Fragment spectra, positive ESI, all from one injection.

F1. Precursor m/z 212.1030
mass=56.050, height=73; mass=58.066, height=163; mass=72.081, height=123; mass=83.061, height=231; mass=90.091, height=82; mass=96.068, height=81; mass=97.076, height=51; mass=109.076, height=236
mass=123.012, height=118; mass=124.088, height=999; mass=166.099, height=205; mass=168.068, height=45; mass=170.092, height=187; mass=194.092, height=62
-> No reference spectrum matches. Formula: undetermined. By mass alone: 109.076 C6H9N2+, 97.076 C5H9N2+, 90.091 C4H12NO+, 83.061 C4H7N2+, 72.081 C4H10N+, 58.066 C3H8N+, 56.050 C3H6N+. RT = 340 s

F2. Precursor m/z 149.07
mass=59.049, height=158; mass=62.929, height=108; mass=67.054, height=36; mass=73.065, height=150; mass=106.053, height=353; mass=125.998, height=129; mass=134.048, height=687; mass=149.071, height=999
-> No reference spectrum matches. Formula: undetermined. By mass alone: 73.065 C4H9O+, 67.054 C5H7+, 59.049 C3H7O+. RT = 341 s

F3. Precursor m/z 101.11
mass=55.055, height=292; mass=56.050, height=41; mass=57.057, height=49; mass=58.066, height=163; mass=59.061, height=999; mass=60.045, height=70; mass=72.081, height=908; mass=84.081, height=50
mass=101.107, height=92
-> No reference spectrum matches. Formula: undetermined. RT = 341 s

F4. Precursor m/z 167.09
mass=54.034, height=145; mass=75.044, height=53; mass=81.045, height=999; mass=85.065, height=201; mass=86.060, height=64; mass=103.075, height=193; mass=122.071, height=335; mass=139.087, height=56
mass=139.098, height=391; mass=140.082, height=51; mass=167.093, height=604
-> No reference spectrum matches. Formula: undetermined. By mass alone: 103.075 C5H11O2+, 86.060 C4H8NO+, 75.044 C3H7O2+, 54.034 C3H4N+. RT = 345 s

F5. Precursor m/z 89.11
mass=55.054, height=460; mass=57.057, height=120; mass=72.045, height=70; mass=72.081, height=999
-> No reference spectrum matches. Formula: undetermined. RT = 359 s

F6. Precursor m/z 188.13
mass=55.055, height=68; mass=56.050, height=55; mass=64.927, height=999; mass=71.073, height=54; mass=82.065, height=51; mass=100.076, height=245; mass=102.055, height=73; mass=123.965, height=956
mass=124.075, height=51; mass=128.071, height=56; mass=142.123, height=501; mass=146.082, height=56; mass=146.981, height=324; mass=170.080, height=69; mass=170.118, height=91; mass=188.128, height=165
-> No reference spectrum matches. Formula: undetermined. By mass alone: 170.118 C9H16NO2+, 82.065 C5H8N+, 56.050 C3H6N+, 55.055 C4H7+. RT = 361 s

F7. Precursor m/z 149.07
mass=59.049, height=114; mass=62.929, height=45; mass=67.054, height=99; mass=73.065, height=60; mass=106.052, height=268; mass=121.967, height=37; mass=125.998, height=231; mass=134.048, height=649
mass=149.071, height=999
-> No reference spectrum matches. Formula: undetermined. By mass alone: 73.065 C4H9O+, 67.054 C5H7+, 59.049 C3H7O+. RT = 363 s

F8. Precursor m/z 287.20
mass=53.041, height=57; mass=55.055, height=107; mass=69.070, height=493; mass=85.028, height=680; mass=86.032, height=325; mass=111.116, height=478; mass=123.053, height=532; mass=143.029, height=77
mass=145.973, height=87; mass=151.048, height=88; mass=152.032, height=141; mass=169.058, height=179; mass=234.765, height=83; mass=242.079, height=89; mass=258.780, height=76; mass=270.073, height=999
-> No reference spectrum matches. Formula: undetermined. By mass alone: 111.116 C8H15+, 85.028 C4H5O2+, 69.070 C5H9+, 55.055 C4H7+. RT = 364 s

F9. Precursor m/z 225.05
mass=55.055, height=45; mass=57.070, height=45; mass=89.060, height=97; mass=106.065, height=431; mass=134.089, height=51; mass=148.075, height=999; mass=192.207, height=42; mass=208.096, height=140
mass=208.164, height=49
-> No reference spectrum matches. Formula: undetermined. By mass alone: 89.060 C4H9O2+. RT = 367 s

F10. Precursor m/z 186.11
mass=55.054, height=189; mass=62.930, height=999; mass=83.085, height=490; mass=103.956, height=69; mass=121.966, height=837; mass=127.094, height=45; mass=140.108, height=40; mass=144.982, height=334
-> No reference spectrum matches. Formula: undetermined. RT = 371 s

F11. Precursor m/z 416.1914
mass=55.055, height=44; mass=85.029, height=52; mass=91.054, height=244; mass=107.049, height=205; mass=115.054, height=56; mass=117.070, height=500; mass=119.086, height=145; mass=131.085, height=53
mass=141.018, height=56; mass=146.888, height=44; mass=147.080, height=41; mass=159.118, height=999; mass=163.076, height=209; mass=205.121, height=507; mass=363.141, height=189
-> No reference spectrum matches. Formula: undetermined. By mass alone: 119.086 C9H11+, 117.070 C9H9+, 115.054 C9H7+, 107.049 C7H7O+, 91.054 C7H7+, 85.029 C4H5O2+. RT = 374 s

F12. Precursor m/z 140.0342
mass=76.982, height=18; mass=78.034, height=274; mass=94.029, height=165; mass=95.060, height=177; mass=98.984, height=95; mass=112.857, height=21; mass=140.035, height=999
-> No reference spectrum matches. Formula: undetermined. By mass alone: 94.029 C5H4NO+, 78.034 C5H4N+. RT = 381 s

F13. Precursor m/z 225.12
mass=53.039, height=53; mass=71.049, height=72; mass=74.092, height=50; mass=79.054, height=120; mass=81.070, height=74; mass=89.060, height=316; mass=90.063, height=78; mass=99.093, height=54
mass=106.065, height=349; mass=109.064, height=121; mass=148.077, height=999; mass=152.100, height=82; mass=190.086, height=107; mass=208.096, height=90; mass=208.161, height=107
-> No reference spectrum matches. Formula: undetermined. By mass alone: 89.060 C4H9O2+, 81.070 C6H9+, 71.049 C4H7O+, 53.039 C4H5+. RT = 381 s

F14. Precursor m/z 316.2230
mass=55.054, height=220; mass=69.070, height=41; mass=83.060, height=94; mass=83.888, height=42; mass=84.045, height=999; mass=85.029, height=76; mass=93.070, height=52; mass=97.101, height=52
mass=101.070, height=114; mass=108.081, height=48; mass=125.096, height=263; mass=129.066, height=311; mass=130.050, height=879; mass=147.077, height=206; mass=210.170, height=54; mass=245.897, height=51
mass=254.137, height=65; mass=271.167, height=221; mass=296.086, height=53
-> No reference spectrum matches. Formula: undetermined. By mass alone: 147.077 C5H11N2O3+, 130.050 C5H8NO3+, 129.066 C5H9N2O2+, 125.096 C8H13O+, 97.101 C7H13+, 93.070 C7H9+, 85.029 C4H5O2+, 84.045 C4H6NO+, 83.060 C4H7N2+, 55.054 C4H7+. RT = 402 s

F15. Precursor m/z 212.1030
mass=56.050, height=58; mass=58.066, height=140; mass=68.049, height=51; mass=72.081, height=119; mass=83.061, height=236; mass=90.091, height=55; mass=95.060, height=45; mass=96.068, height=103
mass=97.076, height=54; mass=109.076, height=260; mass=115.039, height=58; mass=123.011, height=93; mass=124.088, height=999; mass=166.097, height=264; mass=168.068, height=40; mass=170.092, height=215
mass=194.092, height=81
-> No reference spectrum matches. Formula: undetermined. By mass alone: 115.039 C5H7O3+, 109.076 C6H9N2+, 97.076 C5H9N2+, 90.091 C4H12NO+, 83.061 C4H7N2+, 72.081 C4H10N+, 68.049 C4H6N+, 58.066 C3H8N+, 56.050 C3H6N+. RT = 403 s

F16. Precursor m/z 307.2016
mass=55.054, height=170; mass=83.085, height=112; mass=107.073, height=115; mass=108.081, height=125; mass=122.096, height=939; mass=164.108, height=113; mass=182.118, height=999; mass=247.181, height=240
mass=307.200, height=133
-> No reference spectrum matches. Formula: undetermined. By mass alone: 164.108 C10H14NO+, 108.081 C7H10N+, 83.085 C6H11+, 55.054 C4H7+. RT = 405 s

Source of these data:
Species: Homo sapiens
MS platform: Q Exactive
Sample metadata: clinical group: resistant hypertension patients; method: pHILIC, Q Exactive, positive mode MS/MS; smoking: NonSmoker; material: urine; extract: chloroform/methanol/water (1:3:1)
Title: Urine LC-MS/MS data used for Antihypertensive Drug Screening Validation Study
